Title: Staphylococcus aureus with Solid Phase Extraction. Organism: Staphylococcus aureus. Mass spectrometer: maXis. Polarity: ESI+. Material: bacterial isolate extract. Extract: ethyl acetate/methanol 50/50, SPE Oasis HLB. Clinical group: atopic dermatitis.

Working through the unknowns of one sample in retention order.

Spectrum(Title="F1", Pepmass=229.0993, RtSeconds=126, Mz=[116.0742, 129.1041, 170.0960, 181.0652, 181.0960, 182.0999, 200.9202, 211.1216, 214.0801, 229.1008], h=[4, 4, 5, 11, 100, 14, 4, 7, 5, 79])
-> C10H17N2O2S+; most likely C10H16N2O2S as [M+H]+. No structure assigned. A better scan would help confirm this. (p = 0.90).
Candidates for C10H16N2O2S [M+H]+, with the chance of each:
  cyclo(methionylpropyl), CSCCC1NC(=O)C2CCCN2C1=O: 21%
  CSCCc1ncc(C(C)C)n(O)c1=O: 4%
  something else: 75%
Peaks:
  m/z 181.0960 C9H13N2O2+ (CH4S lost)
  m/z 229.1008 C10H17N2O2S+ precursor

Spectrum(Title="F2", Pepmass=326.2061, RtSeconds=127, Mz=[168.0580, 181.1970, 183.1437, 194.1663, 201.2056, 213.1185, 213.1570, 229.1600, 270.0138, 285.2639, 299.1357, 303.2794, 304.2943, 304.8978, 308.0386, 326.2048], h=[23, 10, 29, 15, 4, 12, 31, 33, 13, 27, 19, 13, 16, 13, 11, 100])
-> Best ion formula, uncertain: C16H28N3O4+. A better scan would help confirm this.

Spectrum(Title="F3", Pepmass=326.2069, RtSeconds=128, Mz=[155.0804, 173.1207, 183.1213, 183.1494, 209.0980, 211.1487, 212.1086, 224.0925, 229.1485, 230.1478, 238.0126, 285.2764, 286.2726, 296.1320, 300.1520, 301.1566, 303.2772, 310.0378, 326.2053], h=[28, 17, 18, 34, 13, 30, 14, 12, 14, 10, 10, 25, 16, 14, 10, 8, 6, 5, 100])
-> Best ion formula, uncertain: C16H28N3O4+. A better scan would help confirm this.

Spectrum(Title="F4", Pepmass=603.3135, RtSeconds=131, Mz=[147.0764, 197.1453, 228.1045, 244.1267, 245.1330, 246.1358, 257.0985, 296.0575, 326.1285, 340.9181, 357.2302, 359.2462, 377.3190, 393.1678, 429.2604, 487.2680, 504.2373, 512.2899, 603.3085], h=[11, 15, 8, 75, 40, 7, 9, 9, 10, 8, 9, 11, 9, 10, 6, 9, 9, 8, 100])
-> [M+H]+ of C29H42N6O8; a weak lead is CC(C)C(N)C(=O)N1CCCC1C(=O)NC(Cc1ccc(O)cc1)C(=O)N1CCCC1C(=O)NC(CCC(N)=O)C(=O)O or something close to it. A better scan would help confirm this. (p = 0.60).
Candidates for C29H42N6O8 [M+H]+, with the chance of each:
  CC(C)C(N)C(=O)N1CCCC1C(=O)NC(Cc1ccc(O)cc1)C(=O)N1CCCC1C(=O)NC(CCC(N)=O)C(=O)O: 60%
  something else: 40%
Peaks:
  m/z 147.0764 C5H11N2O3+
  m/z 504.2373 C25H34N3O8+ (C4H9N3 lost)
  m/z 603.3085 C29H43N6O8+ precursor

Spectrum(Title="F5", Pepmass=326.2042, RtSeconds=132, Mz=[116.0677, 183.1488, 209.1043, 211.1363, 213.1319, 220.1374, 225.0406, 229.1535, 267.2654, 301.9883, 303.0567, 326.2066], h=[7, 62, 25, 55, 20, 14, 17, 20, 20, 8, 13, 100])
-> C16H28N3O4+; most likely C16H27N3O4 as [M+H]+. No structure assigned. A better scan would help confirm this. (p = 0.73).
Candidates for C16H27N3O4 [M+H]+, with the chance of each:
  Pro-Leu-Pro, CC(C)CC(NC(=O)C1CCCN1)C(=O)N1CCCC1C(=O)O: 19%
  Pro-Ile-Pro, CCC(C)C(NC(=O)C1CCCN1)C(=O)N1CCCC1C(=O)O: 12%
  CC(C)C(NC(=O)C1CCN(C(=O)C2CCCN2)CC1)C(=O)O: 3%
  something else: 66%
Peaks:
  m/z 183.1488 C10H19N2O+ (C6H9NO3 lost)
  m/z 229.1535 C11H21N2O3+ (C5H7NO lost)
  m/z 326.2066 C16H28N3O4+ precursor

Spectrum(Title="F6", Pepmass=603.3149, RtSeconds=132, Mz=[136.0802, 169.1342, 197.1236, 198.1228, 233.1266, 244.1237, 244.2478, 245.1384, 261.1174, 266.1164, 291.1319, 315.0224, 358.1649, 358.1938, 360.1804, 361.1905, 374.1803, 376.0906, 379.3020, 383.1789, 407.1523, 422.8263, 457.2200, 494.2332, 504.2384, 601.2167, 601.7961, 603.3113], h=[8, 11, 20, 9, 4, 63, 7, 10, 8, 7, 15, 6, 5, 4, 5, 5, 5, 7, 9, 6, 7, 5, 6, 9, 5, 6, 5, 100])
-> [M+H]+ of C29H42N6O8; a weak lead is CC(C)C(N)C(=O)N1CCCC1C(=O)NC(Cc1ccc(O)cc1)C(=O)N1CCCC1C(=O)NC(CCC(N)=O)C(=O)O or something close to it. A better scan would help confirm this. (p = 0.59).
Candidates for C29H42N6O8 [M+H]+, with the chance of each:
  CC(C)C(N)C(=O)N1CCCC1C(=O)NC(Cc1ccc(O)cc1)C(=O)N1CCCC1C(=O)NC(CCC(N)=O)C(=O)O: 59%
  something else: 41%
Peaks:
  m/z 169.1342 C9H17N2O+
  m/z 197.1236 C5H17N4O4+
  m/z 198.1228 C9H16N3O2+
  m/z 233.1266 C13H17N2O2+
  m/z 244.1237 C5H18N5O6+
  m/z 244.2478 C12H30N5+
  m/z 261.1174 C9H17N4O5+
  m/z 266.1164 C17H16NO2+
  m/z 358.1649 C20H24NO5+
  m/z 360.1804 C20H26NO5+
  m/z 376.0906 C15H14N5O7+
  m/z 407.1523 C18H23N4O7+ (C11H20N2O lost)
  m/z 494.2332 C26H32N5O5+ (C3H11NO3 lost)
  m/z 504.2384 C24H34N5O7+ (C5H9NO lost)
  m/z 603.3113 C29H43N6O8+ precursor

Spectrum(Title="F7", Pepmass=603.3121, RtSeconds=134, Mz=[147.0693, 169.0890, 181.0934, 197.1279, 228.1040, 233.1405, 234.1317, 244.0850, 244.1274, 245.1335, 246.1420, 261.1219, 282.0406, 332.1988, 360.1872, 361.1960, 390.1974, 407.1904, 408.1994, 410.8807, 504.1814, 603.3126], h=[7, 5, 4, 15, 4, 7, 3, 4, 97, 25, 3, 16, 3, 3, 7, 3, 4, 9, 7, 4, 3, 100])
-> C29H43N6O8+; most likely C29H42N6O8 as [M+H]+. No structure assigned. (p = 0.75).
Candidates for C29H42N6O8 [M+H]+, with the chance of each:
  CC(C)C(N)C(=O)N1CCCC1C(=O)NC(Cc1ccc(O)cc1)C(=O)N1CCCC1C(=O)NC(CCC(N)=O)C(=O)O: 38%
  CC(C)C(NC(=O)C1CCCN1)C(=O)NC(Cc1ccc(O)cc1)C(=O)NC(CCC(N)=O)C(=O)N1CCCC1C(=O)O (in silico): 3%
  something else: 59%
Peaks:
  m/z 197.1279 C10H17N2O2+
  m/z 233.1405 C12H17N4O+
  m/z 244.1274 C10H18N3O4+
  m/z 261.1219 C14H17N2O3+
  m/z 603.3126 C29H43N6O8+ precursor

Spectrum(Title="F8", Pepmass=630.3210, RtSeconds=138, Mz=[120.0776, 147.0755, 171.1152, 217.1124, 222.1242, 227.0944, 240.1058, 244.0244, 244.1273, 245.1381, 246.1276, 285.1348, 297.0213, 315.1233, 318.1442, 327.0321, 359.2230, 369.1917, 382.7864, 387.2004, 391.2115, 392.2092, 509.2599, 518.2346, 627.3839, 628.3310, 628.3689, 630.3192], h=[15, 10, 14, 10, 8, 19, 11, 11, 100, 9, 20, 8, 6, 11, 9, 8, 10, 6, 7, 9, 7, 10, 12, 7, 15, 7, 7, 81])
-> C30H44N7O8+; most likely C30H43N7O8 as [M+H]+. No structure assigned. A better scan would help confirm this. (p = 0.92).
Candidates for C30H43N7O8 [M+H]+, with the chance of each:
  NCCCCC(NC(=O)C1CCC(=O)N1)C(=O)NC(Cc1ccccc1)C(=O)N1CCCC1C(=O)NC(CCC(N)=O)C(=O)O (in silico): 21%
  something else: 79%
Peaks:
  m/z 147.0755 C5H11N2O3+
  m/z 171.1152 C13H15+
  m/z 630.3192 C30H44N7O8+ precursor

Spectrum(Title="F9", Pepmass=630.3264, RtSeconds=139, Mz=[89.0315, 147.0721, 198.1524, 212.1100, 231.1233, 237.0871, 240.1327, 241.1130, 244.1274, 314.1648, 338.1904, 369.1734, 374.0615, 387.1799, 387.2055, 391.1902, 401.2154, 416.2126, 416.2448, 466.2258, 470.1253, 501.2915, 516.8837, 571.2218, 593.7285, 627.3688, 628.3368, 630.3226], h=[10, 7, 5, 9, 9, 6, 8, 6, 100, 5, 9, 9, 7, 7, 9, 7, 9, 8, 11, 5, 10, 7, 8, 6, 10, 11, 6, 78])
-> C30H44N7O8+; most likely C30H43N7O8 as [M+H]+. No structure assigned. Class: Polypeptides. A better scan would help confirm this. (p = 0.91).
Candidates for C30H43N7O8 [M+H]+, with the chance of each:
  NCCCCC(NC(=O)C1CCC(=O)N1)C(=O)NC(Cc1ccccc1)C(=O)N1CCCC1C(=O)NC(CCC(N)=O)C(=O)O (in silico): 21%
  something else: 79%
Peaks:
  m/z 240.1327 C11H18N3O3+
  m/z 241.1130 C6H17N4O6+
  m/z 374.0615 C16H12N3O8+
  m/z 630.3226 C30H44N7O8+ precursor

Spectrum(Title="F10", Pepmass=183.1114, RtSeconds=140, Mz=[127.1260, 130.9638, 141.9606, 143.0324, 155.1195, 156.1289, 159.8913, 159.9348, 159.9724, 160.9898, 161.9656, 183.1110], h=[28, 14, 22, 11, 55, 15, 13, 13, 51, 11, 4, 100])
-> The ion is C9H15N2O2+. A better scan would help confirm this.

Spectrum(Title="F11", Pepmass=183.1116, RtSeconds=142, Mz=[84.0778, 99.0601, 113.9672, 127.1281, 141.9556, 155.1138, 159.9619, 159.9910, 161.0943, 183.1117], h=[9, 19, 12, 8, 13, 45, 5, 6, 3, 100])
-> The ion is C9H15N2O2+. A better scan would help confirm this.

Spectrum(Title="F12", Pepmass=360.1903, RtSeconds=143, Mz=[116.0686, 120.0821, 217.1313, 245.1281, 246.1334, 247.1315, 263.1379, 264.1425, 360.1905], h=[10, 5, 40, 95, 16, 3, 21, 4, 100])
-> [M+H]+ of C19H25N3O4; a weak lead is Pro-Phe-Pro, O=C(NC(Cc1ccccc1)C(=O)N1CCCC1C(=O)O)C1CCCN1 or something close to it. (p = 0.70).
Candidates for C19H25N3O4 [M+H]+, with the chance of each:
  Pro-Phe-Pro, O=C(NC(Cc1ccccc1)C(=O)N1CCCC1C(=O)O)C1CCCN1: 70%
  Phe-Pro-Pro, NC(Cc1ccccc1)C(=O)N1CCCC1C(=O)N1CCCC1C(=O)O: 8%
  something else: 22%
Peaks:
  m/z 116.0686 C5H10NO2+
  m/z 120.0821 C8H10N+
  m/z 217.1313 C13H17N2O+ (C6H9NO3 lost)
  m/z 245.1281 C14H17N2O2+ (C5H9NO2 lost)
  m/z 263.1379 C14H19N2O3+ (C5H7NO lost)
  m/z 360.1905 C19H26N3O4+ precursor

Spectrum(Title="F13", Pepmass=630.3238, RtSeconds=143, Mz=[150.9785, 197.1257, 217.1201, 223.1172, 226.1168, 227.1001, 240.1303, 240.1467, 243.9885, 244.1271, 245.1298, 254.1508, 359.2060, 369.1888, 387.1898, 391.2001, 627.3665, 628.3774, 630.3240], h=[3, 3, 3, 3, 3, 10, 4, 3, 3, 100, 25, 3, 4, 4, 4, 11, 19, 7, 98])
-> C30H44N7O8+; most likely C30H43N7O8 as [M+H]+. No structure assigned. Class: Polypeptides. A better scan would help confirm this. (p = 0.92).
Candidates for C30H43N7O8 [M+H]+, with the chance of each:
  NCCCCC(NC(=O)C1CCC(=O)N1)C(=O)NC(Cc1ccccc1)C(=O)N1CCCC1C(=O)NC(CCC(N)=O)C(=O)O (in silico): 21%
  something else: 79%

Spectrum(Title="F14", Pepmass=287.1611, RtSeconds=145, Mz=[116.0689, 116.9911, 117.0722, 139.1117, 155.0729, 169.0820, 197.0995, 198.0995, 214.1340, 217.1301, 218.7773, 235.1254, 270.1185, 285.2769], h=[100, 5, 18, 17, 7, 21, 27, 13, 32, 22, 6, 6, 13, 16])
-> Best ion formula, uncertain: C13H23N2O5+. A better scan would help confirm this. (p = 0.65).
Peaks:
  m/z 116.0689 C5H10NO2+ (C8H13NO3 lost)
  m/z 116.9911 C2HN2O4+ (C11H22O lost)
  m/z 139.1117 C9H15O+ (C4H8N2O4 lost)
  m/z 169.0820 C4H13N2O5+ (C9H10 lost)
  m/z 235.1254 C9H19N2O5+ (C4H4 lost)

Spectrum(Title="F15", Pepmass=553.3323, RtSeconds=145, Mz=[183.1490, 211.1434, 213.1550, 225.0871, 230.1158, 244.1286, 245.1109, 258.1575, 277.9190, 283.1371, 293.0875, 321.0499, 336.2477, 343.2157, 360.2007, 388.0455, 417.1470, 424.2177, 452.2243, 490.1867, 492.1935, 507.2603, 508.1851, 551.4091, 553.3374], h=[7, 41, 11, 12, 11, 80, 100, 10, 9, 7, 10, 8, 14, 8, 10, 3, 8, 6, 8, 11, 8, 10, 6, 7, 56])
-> Best ion formula, uncertain: C26H45N6O7+. A better scan would help confirm this. (p = 0.73).
Candidates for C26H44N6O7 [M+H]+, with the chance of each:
  CC(C)CC(N)C(=O)N1CCCC1C(=O)NC(C(=O)N1CCCC1C(=O)NC(CCC(N)=O)C(=O)O)C(C)C: 24%
  something else: 76%
Peaks:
  m/z 183.1490 C10H19N2O+
  m/z 211.1434 C11H19N2O2+
  m/z 230.1158 C14H16NO2+
  m/z 244.1286 C10H18N3O4+
  m/z 293.0875 C12H13N4O5+
  m/z 336.2477 C15H34N3O5+
  m/z 553.3374 C26H45N6O7+ precursor

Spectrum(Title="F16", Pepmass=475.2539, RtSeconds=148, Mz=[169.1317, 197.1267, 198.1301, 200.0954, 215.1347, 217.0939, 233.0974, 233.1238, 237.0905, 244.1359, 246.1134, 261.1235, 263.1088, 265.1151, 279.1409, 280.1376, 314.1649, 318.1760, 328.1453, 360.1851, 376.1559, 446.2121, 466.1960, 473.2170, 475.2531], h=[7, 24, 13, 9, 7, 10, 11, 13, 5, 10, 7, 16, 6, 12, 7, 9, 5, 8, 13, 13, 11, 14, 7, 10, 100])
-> C24H35N4O6+; most likely C24H34N4O6 as [M+H]+. No structure assigned. Class: Polypeptides. A better scan would help confirm this. (p = 0.92).
Candidates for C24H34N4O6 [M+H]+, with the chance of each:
  CC(C)C(N)C(=O)N1CCCC1C(=O)NC(Cc1ccc(O)cc1)C(=O)N1CCCC1C(=O)O (in silico): 17%
  something else: 83%
Peaks:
  m/z 169.1317 C9H17N2O+
  m/z 197.1267 C10H17N2O2+
  m/z 233.0974 C17H13O+
  m/z 233.1238 C8H17N4O4+
  m/z 237.0905 C16H13O2+
  m/z 246.1134 C14H16NO3+
  m/z 314.1649 C21H20N3+ (C3H15NO6 lost)
  m/z 475.2531 C24H35N4O6+ precursor

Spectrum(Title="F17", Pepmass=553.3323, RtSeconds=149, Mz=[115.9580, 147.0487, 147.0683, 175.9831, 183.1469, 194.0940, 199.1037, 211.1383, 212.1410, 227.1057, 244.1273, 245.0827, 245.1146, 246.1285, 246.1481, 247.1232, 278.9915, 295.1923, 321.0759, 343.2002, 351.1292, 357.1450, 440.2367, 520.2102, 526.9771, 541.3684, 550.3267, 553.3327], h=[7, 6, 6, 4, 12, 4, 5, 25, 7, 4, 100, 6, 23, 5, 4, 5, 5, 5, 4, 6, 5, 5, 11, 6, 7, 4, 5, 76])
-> Best ion formula, uncertain: C26H45N6O7+. A better scan would help confirm this. (p = 0.73).
Candidates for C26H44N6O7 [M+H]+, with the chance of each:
  CC(C)CC(N)C(=O)N1CCCC1C(=O)NC(C(=O)N1CCCC1C(=O)NC(CCC(N)=O)C(=O)O)C(C)C: 27%
  something else: 73%
Peaks:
  m/z 175.9831 C4H2NO7+
  m/z 199.1037 C4H15N4O5+
  m/z 211.1383 C6H19N4O4+
  m/z 244.1273 C10H18N3O4+
  m/z 246.1285 C18H16N+
  m/z 247.1232 C17H15N2+
  m/z 351.1292 C15H19N4O6+
  m/z 440.2367 C21H34N3O7+ (C5H11N3 lost)
  m/z 553.3327 C26H45N6O7+ precursor

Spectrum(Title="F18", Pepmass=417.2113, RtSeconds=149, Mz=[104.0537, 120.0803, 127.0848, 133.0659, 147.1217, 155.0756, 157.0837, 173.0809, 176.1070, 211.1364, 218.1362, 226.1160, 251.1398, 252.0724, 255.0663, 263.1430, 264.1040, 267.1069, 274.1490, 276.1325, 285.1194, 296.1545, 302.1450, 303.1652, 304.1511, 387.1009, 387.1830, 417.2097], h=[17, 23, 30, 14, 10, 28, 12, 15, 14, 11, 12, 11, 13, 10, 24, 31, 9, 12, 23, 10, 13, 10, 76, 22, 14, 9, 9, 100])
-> C21H29N4O5+; most likely C21H28N4O5 as [M+H]+. No structure assigned. A better scan would help confirm this. (p = 0.93).
Candidates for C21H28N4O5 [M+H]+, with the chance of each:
  NCC(=O)N1CCCC1C(=O)NC(Cc1ccccc1)C(=O)N1CCCC1C(=O)O (in silico): 14%
  something else: 86%
Peaks:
  m/z 120.0803 C8H10N+
  m/z 127.0848 C6H11N2O+
  m/z 133.0659 C9H9O+
  m/z 147.1217 C5H15N4O+
  m/z 176.1070 C11H14NO+
  m/z 226.1160 C10H16N3O3+ (C11H13NO2 lost)
  m/z 255.0663 C15H11O4+ (C6H18N4O lost)
  m/z 263.1430 C19H19O+ (C2H10N4O4 lost)
  m/z 267.1069 C11H15N4O4+ (C10H14O lost)
  m/z 276.1325 C14H18N3O3+ (C7H11NO2 lost)
  m/z 303.1652 C12H23N4O5+ (C9H6 lost)
  m/z 417.2097 C21H29N4O5+ precursor

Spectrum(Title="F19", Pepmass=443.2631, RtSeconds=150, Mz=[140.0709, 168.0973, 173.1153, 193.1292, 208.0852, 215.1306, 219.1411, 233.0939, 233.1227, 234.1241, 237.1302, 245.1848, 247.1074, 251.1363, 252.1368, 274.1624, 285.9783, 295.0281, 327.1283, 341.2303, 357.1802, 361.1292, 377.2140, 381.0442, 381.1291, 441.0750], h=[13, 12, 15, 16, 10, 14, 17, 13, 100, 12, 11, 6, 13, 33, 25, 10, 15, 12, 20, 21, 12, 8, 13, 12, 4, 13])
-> The ion is C22H36N4NaO4+. A better scan would help confirm this. (p = 0.95).
Peaks:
  m/z 140.0709 C7H10NO2+
  m/z 237.1302 C9H18N4NaO2+
  m/z 247.1074 C13H15N2O3+ (C9H21N2NaO lost)
  m/z 252.1368 C15H19NNaO+ (C7H17N3O3 lost)
  m/z 327.1283 C16H20N2NaO4+ (C6H16N2 lost)
